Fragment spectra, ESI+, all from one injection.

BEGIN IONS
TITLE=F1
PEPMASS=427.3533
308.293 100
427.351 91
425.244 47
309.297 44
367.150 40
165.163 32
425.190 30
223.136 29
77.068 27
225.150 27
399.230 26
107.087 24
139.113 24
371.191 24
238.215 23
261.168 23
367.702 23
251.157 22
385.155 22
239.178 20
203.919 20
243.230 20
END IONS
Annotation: Tentative composition C24H47N2O4+. Much of the strong signal is not assigned to this ion. Retention 6.3 min.

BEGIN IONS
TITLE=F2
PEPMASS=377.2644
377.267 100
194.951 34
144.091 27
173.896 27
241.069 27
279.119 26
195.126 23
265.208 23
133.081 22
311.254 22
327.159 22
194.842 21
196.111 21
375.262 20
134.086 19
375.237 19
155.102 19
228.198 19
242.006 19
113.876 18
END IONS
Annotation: Tentative composition C21H38NaO4+. This ion alone may not settle the call. Much of the strong signal is not assigned to this ion. Retention 7.3 min.

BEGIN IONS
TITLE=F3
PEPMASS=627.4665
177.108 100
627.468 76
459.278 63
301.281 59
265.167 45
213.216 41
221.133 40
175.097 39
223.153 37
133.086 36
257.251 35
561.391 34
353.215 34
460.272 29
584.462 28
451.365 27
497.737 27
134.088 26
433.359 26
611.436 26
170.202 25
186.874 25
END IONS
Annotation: Ion C32H67O11+, likely [M+H]+ of C32H66O11; structure open. Much of the strong signal is not assigned to this ion. Retention 7.0 min.

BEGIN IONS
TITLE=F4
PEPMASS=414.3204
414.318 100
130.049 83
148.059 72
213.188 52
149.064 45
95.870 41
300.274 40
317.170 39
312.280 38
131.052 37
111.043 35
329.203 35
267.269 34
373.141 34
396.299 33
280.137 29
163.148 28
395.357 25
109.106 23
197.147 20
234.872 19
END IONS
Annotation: Tentatively Glu-C18:0, CCCCCCCCCCCCCCCCCC(=O)NC(CCC(=O)O)C(=O)O or a related isomer (C23H43NO5, [M+H]+). Much of the strong signal is not assigned to this ion. Retention 7.5 min.

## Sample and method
Organism: Homo sapiens
Acquired on: maXis
Method: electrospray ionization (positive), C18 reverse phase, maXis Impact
Extract: ethanol-water (1:1)
Material: skin swab
Clinical group: healthy
Dataset: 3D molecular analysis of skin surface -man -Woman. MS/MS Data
